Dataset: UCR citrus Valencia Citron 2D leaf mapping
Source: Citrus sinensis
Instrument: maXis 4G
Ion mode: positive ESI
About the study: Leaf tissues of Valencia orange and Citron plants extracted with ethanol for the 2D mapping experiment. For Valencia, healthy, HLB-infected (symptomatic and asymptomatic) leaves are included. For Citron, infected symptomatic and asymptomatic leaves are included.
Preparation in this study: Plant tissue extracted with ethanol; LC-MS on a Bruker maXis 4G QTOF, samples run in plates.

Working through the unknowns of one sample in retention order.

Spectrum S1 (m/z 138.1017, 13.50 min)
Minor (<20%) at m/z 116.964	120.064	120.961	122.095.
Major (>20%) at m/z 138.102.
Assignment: Tentative composition C7H12N3+. This scan alone may not settle the call.

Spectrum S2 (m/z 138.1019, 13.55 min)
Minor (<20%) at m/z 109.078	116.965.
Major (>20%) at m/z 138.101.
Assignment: Tentative composition C7H12N3+. This scan alone may not settle the call.

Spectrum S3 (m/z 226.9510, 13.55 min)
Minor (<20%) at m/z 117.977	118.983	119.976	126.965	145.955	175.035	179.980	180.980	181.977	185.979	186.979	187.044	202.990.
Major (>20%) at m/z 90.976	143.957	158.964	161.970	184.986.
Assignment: Likely inorganic or metal-containing ion. This scan alone may not settle the call.
